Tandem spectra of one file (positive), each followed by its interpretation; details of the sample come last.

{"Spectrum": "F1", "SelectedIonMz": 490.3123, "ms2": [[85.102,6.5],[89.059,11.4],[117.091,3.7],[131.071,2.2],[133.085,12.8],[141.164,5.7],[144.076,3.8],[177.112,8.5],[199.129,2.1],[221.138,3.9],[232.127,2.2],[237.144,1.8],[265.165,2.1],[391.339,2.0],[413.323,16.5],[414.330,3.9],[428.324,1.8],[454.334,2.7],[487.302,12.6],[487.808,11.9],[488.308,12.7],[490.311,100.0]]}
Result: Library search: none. No confident formula. Losses from the precursor: HCl to 454.334. By mass alone: 141.164 C10H21+, 117.091 C6H13O2+, 89.059 C4H9O2+. Commonly read as 89.059 (polyethylene glycol unit), though other structures fit. It comes off at 375 s.

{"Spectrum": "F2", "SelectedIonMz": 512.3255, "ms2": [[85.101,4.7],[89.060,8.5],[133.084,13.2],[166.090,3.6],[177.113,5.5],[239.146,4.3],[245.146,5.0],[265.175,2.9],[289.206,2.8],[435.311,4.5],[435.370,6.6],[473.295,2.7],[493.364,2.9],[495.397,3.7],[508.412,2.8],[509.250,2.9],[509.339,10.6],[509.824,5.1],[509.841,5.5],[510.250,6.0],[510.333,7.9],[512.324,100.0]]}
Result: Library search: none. No confident formula. By mass alone: 89.060 C4H9O2+, 85.101 C6H13+. Commonly read as 89.060 (polyethylene glycol unit), though other structures fit. It comes off at 375 s.

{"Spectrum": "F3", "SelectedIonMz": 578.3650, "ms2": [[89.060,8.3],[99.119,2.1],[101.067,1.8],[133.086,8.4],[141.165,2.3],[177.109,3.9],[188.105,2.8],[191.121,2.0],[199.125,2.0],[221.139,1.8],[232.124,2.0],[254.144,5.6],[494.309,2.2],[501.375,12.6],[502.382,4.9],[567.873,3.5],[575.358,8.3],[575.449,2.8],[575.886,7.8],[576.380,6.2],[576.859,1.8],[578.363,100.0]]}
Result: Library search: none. No confident formula. By mass alone: 133.086 C6H13O3+, 89.060 C4H9O2+. Commonly read as 133.086 (polyethylene glycol unit), 89.060 (polyethylene glycol unit), though other structures fit. It comes off at 375 s.

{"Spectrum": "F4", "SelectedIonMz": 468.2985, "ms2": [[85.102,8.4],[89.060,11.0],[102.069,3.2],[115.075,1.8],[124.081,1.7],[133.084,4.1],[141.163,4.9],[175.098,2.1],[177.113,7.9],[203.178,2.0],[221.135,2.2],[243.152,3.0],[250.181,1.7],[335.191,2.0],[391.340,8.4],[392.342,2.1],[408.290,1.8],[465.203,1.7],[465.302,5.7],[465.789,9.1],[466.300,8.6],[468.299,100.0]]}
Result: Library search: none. No confident formula. By mass alone: 141.163 C10H21+, 115.075 C6H11O2+, 89.060 C4H9O2+. Commonly read as 89.060 (polyethylene glycol unit), though other structures fit. It comes off at 375 s.

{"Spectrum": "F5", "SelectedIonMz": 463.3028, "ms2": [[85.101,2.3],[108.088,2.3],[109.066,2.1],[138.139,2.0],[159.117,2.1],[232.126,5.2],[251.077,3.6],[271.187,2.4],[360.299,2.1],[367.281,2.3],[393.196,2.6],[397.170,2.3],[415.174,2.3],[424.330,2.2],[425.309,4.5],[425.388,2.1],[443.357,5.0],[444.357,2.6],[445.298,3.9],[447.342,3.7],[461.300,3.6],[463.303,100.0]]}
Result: Best ion formula, uncertain: C25H44NaO6+. This ion alone may not settle the call. It comes off at 375 s.

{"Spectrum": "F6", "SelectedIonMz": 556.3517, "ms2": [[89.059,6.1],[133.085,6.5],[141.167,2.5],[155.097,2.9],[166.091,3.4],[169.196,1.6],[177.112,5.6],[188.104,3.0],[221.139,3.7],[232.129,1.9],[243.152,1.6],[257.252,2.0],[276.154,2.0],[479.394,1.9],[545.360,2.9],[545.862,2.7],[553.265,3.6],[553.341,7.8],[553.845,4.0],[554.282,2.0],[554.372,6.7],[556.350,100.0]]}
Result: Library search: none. No confident formula. By mass alone: 89.059 C4H9O2+. Commonly read as 89.059 (polyethylene glycol unit), though other structures fit. It comes off at 376 s.

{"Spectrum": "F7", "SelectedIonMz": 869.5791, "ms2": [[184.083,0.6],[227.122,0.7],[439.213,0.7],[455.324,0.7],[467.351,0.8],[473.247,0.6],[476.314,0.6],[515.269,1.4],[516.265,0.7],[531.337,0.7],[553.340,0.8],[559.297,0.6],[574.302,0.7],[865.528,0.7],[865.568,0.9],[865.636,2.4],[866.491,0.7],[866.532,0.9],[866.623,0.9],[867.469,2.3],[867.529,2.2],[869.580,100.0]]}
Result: Best ion formula, uncertain: C42H86NaO16+. This ion alone may not settle the call. It comes off at 376 s.

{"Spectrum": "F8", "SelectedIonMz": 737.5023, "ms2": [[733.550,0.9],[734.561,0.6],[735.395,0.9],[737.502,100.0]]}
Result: Best ion formula, uncertain: C36H74NaO13+. A better scan would help confirm this. It comes off at 380 s.

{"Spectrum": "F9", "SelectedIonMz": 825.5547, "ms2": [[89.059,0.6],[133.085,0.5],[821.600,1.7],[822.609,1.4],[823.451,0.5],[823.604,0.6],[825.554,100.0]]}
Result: Best ion formula, uncertain: C40H82NaO15+. This ion alone may not settle the call. It comes off at 380 s.

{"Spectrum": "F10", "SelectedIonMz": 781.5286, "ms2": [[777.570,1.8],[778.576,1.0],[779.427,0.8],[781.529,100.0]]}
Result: Best ion formula, uncertain: C38H78NaO14+. This ion alone may not settle the call. It comes off at 381 s.

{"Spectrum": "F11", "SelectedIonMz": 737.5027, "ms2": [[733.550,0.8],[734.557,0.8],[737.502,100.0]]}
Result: Best ion formula, uncertain: C36H74NaO13+. A better scan would help confirm this. It comes off at 382 s.

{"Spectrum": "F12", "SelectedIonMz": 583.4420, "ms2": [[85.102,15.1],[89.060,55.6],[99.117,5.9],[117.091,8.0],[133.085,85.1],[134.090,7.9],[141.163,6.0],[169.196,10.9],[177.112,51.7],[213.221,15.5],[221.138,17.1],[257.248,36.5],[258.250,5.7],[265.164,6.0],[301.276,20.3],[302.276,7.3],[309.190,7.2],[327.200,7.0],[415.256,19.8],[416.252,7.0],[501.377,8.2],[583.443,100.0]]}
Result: Tentatively Polidocanol, CCCCCCCCCCCCOCCOCCOCCOCCOCCOCCOCCOCCOCCO or a related isomer (C30H62O10, [M+H]+). It comes off at 383 s.
Peak assignments: 89.060 = C4H9O2+; 99.117 = C7H15+; 117.091 = C6H13O2+; 133.085 = C6H13O3+; 141.163 = C10H21+; 177.112 = C8H17O4+; 213.221 = C14H29O+; 221.138 = C10H21O5+; 257.248 = C16H33O2+; 265.164 = C12H25O6+; 309.190 = C14H29O7+; 327.200 = C14H31O8+; 501.377 = C28H53O7+ (loss of C2H10O3); 583.443 = C30H63O10+ precursor
Structure candidates for C30H62O10 [M+H]+, most likely first: Polidocanol, CCCCCCCCCCCCOCCOCCOCCOCCOCCOCCOCCOCCOCCO, p=58%; none of these, p=42%

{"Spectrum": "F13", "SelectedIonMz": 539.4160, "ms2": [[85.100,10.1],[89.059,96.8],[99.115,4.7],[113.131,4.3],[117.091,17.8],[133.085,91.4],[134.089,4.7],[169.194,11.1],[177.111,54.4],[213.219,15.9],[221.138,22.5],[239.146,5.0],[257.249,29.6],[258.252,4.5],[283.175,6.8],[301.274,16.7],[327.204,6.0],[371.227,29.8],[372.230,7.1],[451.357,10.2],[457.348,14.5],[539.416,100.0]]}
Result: Tentatively Octaethylene glycol monododecyl ether, CCCCCCCCCCCCOCCOCCOCCOCCOCCOCCOCCOCCO or a related isomer (C28H58O9, [M+H]+). It comes off at 385 s.
Peak assignments: 85.100 = C6H13+; 89.059 = C4H9O2+; 113.131 = C8H17+; 117.091 = C6H13O2+; 133.085 = C6H13O3+; 169.194 = C12H25+; 177.111 = C8H17O4+; 221.138 = C10H21O5+; 283.175 = C12H27O7+; 301.274 = C18H37O3+; 371.227 = C16H35O9+; 539.416 = C28H59O9+ precursor
Structure candidates for C28H58O9 [M+H]+, most likely first: Octaethylene glycol monododecyl ether, CCCCCCCCCCCCOCCOCCOCCOCCOCCOCCOCCOCCO, p=51%; none of these, p=49%

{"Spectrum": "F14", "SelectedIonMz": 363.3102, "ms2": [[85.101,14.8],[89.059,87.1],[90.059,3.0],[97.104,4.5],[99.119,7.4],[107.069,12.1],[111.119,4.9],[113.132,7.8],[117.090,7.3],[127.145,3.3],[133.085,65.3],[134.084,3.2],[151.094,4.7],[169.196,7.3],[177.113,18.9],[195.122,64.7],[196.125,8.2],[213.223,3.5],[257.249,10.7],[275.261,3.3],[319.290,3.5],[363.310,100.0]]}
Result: Tentatively 3,6,9,12-Tetraoxatetracosan-1-ol, CCCCCCCCCCCCOCCOCCOCCOCCO or a related isomer (C20H42O5, [M+H]+). It comes off at 390 s.
Peak assignments: 85.101 = C6H13+; 113.132 = C8H17+; 117.090 = C6H13O2+; 195.122 = C8H19O5+; 363.310 = C20H43O5+ precursor
Structure candidates for C20H42O5 [M+H]+, most likely first: 3,6,9,12-Tetraoxatetracosan-1-ol, CCCCCCCCCCCCOCCOCCOCCOCCO, p=41%; none of these, p=59%

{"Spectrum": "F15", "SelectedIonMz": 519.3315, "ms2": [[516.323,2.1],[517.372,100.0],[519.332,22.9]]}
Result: Best ion formula, uncertain: C28H48NaO7+. This ion alone may not settle the call. Much of the strong signal is not assigned to this ion. It comes off at 391 s.
